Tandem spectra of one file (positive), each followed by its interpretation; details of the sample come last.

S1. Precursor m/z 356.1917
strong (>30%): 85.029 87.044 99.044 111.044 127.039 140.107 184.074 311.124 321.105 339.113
By mass alone: 140.107 C8H14NO+, 127.039 C6H7O3+, 111.044 C6H7O2+, 99.044 C5H7O2+, 87.044 C4H7O2+, 85.029 C4H5O2+. No formula scored well. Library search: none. Eluted at 87 s.

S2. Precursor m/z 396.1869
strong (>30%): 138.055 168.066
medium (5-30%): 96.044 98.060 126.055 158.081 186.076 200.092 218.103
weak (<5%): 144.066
[M+H]+ of C16H29NO10; a weak lead is COC1OC(C)C(OC2OC(CO)C(O)C(OC)C2NC(C)=O)C(O)C1O or something close to it. Likely class: Organooxygen compounds. Eluted at 94 s.
Peaks:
218.103 = C9H16NO5+
200.092 = C9H14NO4+
186.076 = C8H12NO4+
168.066 = C8H10NO3+
158.081 = C7H12NO3+
144.066 = C6H10NO3+
138.055 = C7H8NO2+
126.055 = C6H8NO2+
98.060 = C5H8NO+
96.044 = C5H6NO+

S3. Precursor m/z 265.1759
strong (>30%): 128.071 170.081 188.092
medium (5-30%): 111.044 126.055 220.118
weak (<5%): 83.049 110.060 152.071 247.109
Likely formula C11H21NO5 ([M+NH4]+, ion C11H25N2O5+). Eluted at 91 s.
Peaks:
220.118 = C9H18NO5+ (loss of C2H7N)
188.092 = C8H14NO4+ (loss of C3H11NO)
170.081 = C8H12NO3+ (loss of C3H13NO2)
128.071 = C6H10NO2+
126.055 = C6H8NO2+
111.044 = C6H7O2+
110.060 = C6H8NO+

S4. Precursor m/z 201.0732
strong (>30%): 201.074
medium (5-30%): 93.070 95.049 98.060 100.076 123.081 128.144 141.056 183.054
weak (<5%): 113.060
Ion formula probably C7H14NaO5+. Eluted at 91 s.

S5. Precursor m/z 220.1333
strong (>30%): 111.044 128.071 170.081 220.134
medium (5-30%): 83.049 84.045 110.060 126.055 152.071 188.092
Likely formula C13H17NO2 ([M+H]+, ion C13H18NO2+). Eluted at 95 s.
Peaks:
220.134 = C13H18NO2+ (precursor)
152.071 = C8H10NO2+ (loss of C5H8)
128.071 = C6H10NO2+ (loss of C7H8)
126.055 = C6H8NO2+ (loss of C7H10)
111.044 = C6H7O2+
110.060 = C6H8NO+
84.045 = C4H6NO+
83.049 = C5H7O+

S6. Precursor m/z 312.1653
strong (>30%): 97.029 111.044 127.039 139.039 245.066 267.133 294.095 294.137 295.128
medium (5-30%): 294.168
Ion formula probably C12H26NO8+. This ion alone may not settle the call. Eluted at 89 s.
Peaks:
139.039 = C7H7O3+
127.039 = C6H7O3+
111.044 = C6H7O2+
97.029 = C5H5O2+

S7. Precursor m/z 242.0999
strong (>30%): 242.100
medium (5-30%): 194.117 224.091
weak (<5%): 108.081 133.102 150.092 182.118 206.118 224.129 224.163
Ion formula probably C9H17NNaO5+. This ion alone may not settle the call. Eluted at 89 s.

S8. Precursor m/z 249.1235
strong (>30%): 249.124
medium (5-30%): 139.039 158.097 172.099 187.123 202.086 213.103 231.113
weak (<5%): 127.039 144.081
Likely formula C13H16N2O3 ([M+H]+, ion C13H17N2O3+). Eluted at 96 s.
Peaks:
249.124 = C13H17N2O3+ (precursor)
231.113 = C13H15N2O2+ (loss of H2O)
213.103 = C13H13N2O+ (loss of 2 H2O)
202.086 = C12H12NO2+ (loss of CH5NO)
187.123 = C12H15N2+ (loss of CH2O3)
172.099 = C11H12N2+•
158.097 = C11H12N+ (loss of C2H5NO3)
144.081 = C10H10N+
139.039 = C7H7O3+
127.039 = C6H7O3+

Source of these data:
Source given for the study: Ocean Environmental Samples
Mass spectrometer: Q Exactive
Method: Q Exactive
Study: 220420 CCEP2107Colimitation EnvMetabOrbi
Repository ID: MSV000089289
